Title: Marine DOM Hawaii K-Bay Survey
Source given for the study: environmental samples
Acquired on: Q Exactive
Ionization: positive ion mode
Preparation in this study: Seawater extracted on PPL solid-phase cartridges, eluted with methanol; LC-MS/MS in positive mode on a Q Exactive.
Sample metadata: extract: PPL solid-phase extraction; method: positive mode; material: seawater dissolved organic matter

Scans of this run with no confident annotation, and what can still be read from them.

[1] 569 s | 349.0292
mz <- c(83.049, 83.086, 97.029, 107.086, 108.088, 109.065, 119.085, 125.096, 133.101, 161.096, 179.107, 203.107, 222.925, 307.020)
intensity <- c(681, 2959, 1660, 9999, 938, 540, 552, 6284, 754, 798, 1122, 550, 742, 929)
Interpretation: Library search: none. Candidate ion formulas, none certain: C14H14BrN4O2+ (score 0.31, explains 81%). By mass alone: 133.101 C10H13+, 119.085 C9H11+, 107.086 C8H11+, 97.029 C5H5O2+, 83.086 C6H11+, 83.049 C5H7O+.

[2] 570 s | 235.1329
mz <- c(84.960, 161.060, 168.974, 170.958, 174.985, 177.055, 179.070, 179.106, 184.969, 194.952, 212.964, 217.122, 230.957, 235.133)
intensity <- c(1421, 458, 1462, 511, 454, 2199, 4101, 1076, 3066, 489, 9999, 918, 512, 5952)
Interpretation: Tentative composition C14H19O3+. A better scan would help confirm this.

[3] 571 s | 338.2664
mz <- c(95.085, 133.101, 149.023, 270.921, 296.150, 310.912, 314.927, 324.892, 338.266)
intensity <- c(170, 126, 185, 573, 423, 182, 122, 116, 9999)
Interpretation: The ion is C18H37NNaO3+. This ion alone may not settle the call.

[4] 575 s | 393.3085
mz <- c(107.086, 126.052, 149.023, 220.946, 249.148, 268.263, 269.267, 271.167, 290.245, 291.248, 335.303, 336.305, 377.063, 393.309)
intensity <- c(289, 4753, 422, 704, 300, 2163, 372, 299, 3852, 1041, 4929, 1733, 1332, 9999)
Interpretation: Likely Myristamidopropyl betaine, CCCCCCCCCCCCCC(=O)NCCC[N+](C)(C)CC(=O)[O-] or a close isomer (C21H42N2O3, [M+Na]+). Class: Carboxylic acids and derivatives. Confidence 0.71.
Peak formulas, by exact mass: 107.086 C8H11+ | 126.052 C4H9NNaO2+ | 268.263 C17H34NO+ | 290.245 C17H33NNaO+ | 335.303 C19H40N2NaO+ | 393.309 precursor
Chance of each structure for C21H42N2O3 [M+Na]+: Myristamidopropyl betaine, CCCCCCCCCCCCCC(=O)NCCC[N+](C)(C)CC(=O)[O-]: 71% | none of these: 29%

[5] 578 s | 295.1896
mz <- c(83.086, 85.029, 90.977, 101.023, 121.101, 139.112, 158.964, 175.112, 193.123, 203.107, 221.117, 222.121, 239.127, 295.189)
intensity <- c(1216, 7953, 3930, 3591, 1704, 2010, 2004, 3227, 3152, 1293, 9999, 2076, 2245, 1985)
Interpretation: Likely formula C17H26O4 ([M+H]+, ion C17H27O4+). Confidence 0.84.
Peak formulas, by exact mass: 83.086 C6H11+ | 85.029 C4H5O2+ | 101.023 C4H5O3+ | 121.101 C9H13+ | 139.112 C9H15O+ | 175.112 C12H15O+ | 193.123 C12H17O2+ | 221.117 C13H17O3+ | 239.127 C13H19O4+ | 295.189 precursor

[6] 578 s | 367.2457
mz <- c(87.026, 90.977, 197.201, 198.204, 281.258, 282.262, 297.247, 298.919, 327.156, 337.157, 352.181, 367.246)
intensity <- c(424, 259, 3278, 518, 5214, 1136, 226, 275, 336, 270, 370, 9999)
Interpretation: Tentative composition C19H36NaO5+. This ion alone may not settle the call.

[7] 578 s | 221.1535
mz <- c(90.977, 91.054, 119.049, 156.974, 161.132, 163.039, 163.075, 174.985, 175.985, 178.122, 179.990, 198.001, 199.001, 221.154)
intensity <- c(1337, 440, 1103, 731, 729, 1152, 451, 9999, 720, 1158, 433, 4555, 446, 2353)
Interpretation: The ion is C14H21O2+. Some main peaks are unassigned, so the spectrum may be mixed.

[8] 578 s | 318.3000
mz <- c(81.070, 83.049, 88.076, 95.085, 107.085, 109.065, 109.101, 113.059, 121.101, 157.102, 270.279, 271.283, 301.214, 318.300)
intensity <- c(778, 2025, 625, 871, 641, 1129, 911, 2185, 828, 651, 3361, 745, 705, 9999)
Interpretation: Tentative composition C18H40NO3+. Confidence 0.87.
Peak formulas, by exact mass: 81.070 C6H9+ | 83.049 C5H7O+ | 88.076 C4H10NO+ | 95.085 C7H11+ | 107.085 C8H11+ | 109.065 C7H9O+ | 109.101 C8H13+ | 113.059 C6H9O2+ | 121.101 C9H13+ | 270.279 C17H36NO+ | 318.300 precursor

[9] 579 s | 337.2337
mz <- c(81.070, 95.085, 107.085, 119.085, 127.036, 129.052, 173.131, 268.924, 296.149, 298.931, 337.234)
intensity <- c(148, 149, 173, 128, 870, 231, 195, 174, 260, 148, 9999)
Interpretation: Tentative composition C18H34NaO4+. Confidence 0.51.
Peak formulas, by exact mass: 81.070 C6H9+ | 95.085 C7H11+ | 107.085 C8H11+ | 119.085 C9H11+ | 127.036 C4H8NaO3+ | 129.052 C4H10NaO3+ | 337.234 precursor

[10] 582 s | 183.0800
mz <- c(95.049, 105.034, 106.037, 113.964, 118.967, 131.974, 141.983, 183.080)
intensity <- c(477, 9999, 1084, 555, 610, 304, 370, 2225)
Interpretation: Likely Benzophenone, O=C(c1ccccc1)c1ccccc1 (C13H10O, [M+H]+). Class: Benzene and substituted derivatives. Confidence 0.88.
Peak formulas, by exact mass: 95.049 C6H7O+ | 105.034 C7H5O+ benzoyl | 183.080 precursor
Chance of each structure for C13H10O [M+H]+: Benzophenone, O=C(c1ccccc1)c1ccccc1: 88% | none of these: 12%

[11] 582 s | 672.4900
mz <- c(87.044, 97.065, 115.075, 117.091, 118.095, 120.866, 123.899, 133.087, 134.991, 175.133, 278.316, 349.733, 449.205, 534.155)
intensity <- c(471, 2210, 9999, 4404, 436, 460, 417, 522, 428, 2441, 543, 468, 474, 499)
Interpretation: Likely formula C33H66O12 ([M+NH4]+, ion C33H70NO12+). Confidence 0.83.
Peak formulas, by exact mass: 87.044 C4H7O2+ | 97.065 C6H9O+ | 115.075 C6H11O2+ | 117.091 C6H13O2+ | 133.087 C6H13O3+ | 175.133 C9H19O3+
Chance of each structure for C33H66O12 [M+NH4]+: CC(O)COC(C)COC(C)COC(C)COC(C)COC(C)COC(C)COC(C)COC(C)COC(C)COCC1CO1 (in silico): 13% | none of these: 87%

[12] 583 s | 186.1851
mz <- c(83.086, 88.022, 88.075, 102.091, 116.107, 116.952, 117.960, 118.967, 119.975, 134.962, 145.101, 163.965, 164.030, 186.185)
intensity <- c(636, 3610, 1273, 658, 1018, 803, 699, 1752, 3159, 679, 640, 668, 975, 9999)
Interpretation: Likely formula C11H23NO ([M+H]+, ion C11H24NO+).

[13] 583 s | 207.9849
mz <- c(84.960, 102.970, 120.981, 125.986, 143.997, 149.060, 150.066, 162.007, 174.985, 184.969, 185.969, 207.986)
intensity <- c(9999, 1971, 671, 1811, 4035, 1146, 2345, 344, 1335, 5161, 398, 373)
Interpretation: Reads as inorganic or metal-containing ion. Confidence 0.80.

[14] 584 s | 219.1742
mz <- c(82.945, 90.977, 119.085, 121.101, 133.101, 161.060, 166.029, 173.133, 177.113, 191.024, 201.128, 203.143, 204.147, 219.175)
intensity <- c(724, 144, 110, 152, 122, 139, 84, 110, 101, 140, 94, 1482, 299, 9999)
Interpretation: Likely formula C15H22O ([M+H]+, ion C15H23O+). Confidence 0.72.
Peak formulas, by exact mass: 119.085 C9H11+ | 121.101 C9H13+ | 133.101 C10H13+ | 173.133 C13H17+ | 203.143 C14H19O+ | 219.175 precursor
Chance of each structure for C15H22O [M+H]+: 3,5-Di-tert-butylbenzaldehyde, CC(C)(C)c1cc(C=O)cc(C(C)(C)C)c1: 10% | none of these: 90%

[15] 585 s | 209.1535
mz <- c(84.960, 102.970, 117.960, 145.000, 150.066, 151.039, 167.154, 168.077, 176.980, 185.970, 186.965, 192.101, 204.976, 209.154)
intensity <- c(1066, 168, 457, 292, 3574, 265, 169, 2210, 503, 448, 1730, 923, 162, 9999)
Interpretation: The ion is C13H21O2+. A better scan would help confirm this.

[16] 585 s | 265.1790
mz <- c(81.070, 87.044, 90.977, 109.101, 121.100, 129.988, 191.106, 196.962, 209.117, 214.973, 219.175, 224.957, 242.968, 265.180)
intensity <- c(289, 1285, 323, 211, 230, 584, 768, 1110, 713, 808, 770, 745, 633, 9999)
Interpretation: Tentative composition C16H25O3+.

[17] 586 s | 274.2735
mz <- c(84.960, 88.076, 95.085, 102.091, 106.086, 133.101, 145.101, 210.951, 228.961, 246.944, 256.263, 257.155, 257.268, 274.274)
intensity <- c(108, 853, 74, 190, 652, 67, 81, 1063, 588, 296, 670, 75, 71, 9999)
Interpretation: The ion is C16H36NO2+. Confidence 1.00.
Peak formulas, by exact mass: 95.085 C7H11+ | 256.263 C16H34NO+ | 274.274 precursor

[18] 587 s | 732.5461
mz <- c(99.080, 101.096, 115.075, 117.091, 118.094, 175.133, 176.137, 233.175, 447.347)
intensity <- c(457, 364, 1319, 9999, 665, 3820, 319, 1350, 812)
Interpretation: [M+NH4]+ of C36H74O13; best candidate, uncertain: PPG (12), CC(O)COC(C)COC(C)COC(C)COC(C)COC(C)COC(C)COC(C)COC(C)COC(C)COC(C)COC(C)CO. Class: Organooxygen compounds. Confidence 0.68.
Peak formulas, by exact mass: 99.080 C6H11O+ | 115.075 C6H11O2+ | 117.091 C6H13O2+ | 175.133 C9H19O3+ | 233.175 C12H25O4+
Chance of each structure for C36H74O13 [M+NH4]+: PPG (12), CC(O)COC(C)COC(C)COC(C)COC(C)COC(C)COC(C)COC(C)COC(C)COC(C)COC(C)COC(C)CO: 68% | OCCCOCCCOCCCOCCCOCCCOCCCOCCCOCCCOCCCOCCCOCCCOCCCO: 5% | none of these: 27%

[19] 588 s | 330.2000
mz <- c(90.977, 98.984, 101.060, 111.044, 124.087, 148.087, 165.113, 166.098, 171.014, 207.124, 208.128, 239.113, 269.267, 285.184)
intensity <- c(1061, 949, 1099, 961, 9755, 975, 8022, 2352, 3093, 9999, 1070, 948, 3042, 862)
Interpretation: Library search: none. No formula scored well. By mass alone: 148.087 C8H10N3+, 124.087 C6H10N3+, 111.044 C6H7O2+, 101.060 C5H9O2+.

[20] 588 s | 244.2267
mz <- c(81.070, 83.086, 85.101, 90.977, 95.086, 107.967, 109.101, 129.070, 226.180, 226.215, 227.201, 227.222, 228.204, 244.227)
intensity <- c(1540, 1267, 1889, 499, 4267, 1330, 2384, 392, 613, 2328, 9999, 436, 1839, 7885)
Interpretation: [M+H]+ of C14H29NO2; a weak lead is N-lauroylethanolamine, CCCCCCCCCCCC(=O)NCCO or something close to it. Class: Organonitrogen compounds. Confidence 0.51.
Peak formulas, by exact mass: 81.070 C6H9+ | 83.086 C6H11+ | 85.101 C6H13+ | 95.086 C7H11+ | 109.101 C8H13+ | 226.215 C14H28NO+ | 227.201 C14H27O2+ | 244.227 precursor
Chance of each structure for C14H29NO2 [M+H]+: N-lauroylethanolamine, CCCCCCCCCCCC(=O)NCCO: 51% | N-(3-hydroxypropyl)undecanamide, CCCCCCCCCCC(=O)NCCCO: 11% | 2-aminoethyl dodecanoate, CCCCCCCCCCCC(=O)OCCN: 5% | none of these: 33%

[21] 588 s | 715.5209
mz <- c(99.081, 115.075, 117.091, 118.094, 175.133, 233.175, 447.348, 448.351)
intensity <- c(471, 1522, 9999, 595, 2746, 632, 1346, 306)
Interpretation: [M+H]+ of C36H74O13; best candidate, uncertain: PPG (12), CC(O)COC(C)COC(C)COC(C)COC(C)COC(C)COC(C)COC(C)COC(C)COC(C)COC(C)COC(C)CO. Class: Organooxygen compounds. Confidence 0.68.
Peak formulas, by exact mass: 99.081 C6H11O+ | 115.075 C6H11O2+ | 117.091 C6H13O2+ | 175.133 C9H19O3+ | 233.175 C12H25O4+
Chance of each structure for C36H74O13 [M+H]+: PPG (12), CC(O)COC(C)COC(C)COC(C)COC(C)COC(C)COC(C)COC(C)COC(C)COC(C)COC(C)COC(C)CO: 68% | none of these: 32%

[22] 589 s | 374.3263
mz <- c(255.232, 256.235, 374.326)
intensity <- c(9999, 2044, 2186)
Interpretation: [M]+ of C21H44NO4; a weak lead is bis(2-hydroxyethyl)-methyl-(2-tetradecanoyloxyethyl)azanium, CCCCCCCCCCCCCC(=O)OCC[N+](C)(CCO)CCO or something close to it. Confidence 0.59.
Peak formulas, by exact mass: 255.232 C16H31O2+ | 374.326 precursor
Chance of each structure for C21H44NO4 [M]+: bis(2-hydroxyethyl)-methyl-(2-tetradecanoyloxyethyl)azanium, CCCCCCCCCCCCCC(=O)OCC[N+](C)(CCO)CCO: 59% | none of these: 41%

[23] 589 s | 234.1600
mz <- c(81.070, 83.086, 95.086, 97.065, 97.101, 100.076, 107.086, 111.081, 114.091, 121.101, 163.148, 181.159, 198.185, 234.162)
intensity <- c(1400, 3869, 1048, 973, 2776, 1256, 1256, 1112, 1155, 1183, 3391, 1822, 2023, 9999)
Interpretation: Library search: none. Candidate ion formulas, none certain: C13H20N3O+ (score 0.25, explains 84%). By mass alone: 163.148 C12H19+, 121.101 C9H13+, 114.091 C6H12NO+, 111.081 C7H11O+, 107.086 C8H11+, 100.076 C5H10NO+, 97.101 C7H13+, 97.065 C6H9O+, 95.086 C7H11+, 83.086 C6H11+, 81.070 C6H9+.

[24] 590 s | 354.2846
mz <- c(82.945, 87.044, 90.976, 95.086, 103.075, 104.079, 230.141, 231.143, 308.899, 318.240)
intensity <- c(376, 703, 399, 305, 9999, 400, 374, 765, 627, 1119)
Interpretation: Likely formula C17H36O6 ([M+NH4]+, ion C17H40NO6+). Class: Organooxygen compounds. Confidence 0.81.
Peak formulas, by exact mass: 87.044 C4H7O2+ | 103.075 C5H11O2+
Chance of each structure for C17H36O6 [M+NH4]+: CCCCCCOCCOCCOCCOCCOCCOC: 15% | none of these: 85%

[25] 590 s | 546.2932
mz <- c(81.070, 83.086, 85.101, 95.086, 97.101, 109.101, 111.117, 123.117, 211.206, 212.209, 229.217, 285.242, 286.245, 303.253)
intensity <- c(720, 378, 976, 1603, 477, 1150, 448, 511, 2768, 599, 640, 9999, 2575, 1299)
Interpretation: Tentatively the lipid SQMG 14:0 (C23H44O11S, [M+NH4]+). Confidence 0.66.
Peak formulas, by exact mass: 81.070 C6H9+ | 85.101 C6H13+ | 95.086 C7H11+ | 97.101 C7H13+ | 109.101 C8H13+ | 111.117 C8H15+ | 123.117 C9H15+ | 211.206 C14H27O+ | 229.217 C14H29O2+ | 285.242 C17H33O3+ | 303.253 C17H35O4+

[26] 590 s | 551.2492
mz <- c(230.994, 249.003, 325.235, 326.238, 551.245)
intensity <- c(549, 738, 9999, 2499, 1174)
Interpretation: Likely the lipid SQMG 14:0 (C23H44O11S, [M+Na]+). Confidence 0.78.
Peak formulas, by exact mass: 230.994 C6H8NaO6S+ | 325.235 C17H34NaO4+ | 551.245 precursor

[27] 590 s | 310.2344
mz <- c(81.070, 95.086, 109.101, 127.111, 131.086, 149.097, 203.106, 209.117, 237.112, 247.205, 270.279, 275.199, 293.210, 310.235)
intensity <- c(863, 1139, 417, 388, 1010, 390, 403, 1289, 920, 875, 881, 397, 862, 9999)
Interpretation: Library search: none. No formula scored well. By mass alone: 109.101 C8H13+, 95.086 C7H11+, 81.070 C6H9+.

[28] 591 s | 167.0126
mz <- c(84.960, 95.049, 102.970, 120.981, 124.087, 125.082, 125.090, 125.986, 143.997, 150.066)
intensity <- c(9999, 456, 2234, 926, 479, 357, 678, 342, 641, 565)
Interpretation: Reads as inorganic or metal-containing ion. Confidence 0.80.

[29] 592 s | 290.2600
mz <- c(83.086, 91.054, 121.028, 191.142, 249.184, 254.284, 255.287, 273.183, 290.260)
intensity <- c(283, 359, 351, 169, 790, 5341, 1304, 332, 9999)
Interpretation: Likely formula C17H36ClN ([M+H]+, ion C17H37ClN+). Confidence 0.80.
Peak formulas, by exact mass: 83.086 C6H11+ | 254.284 C17H36N+ | 290.260 precursor
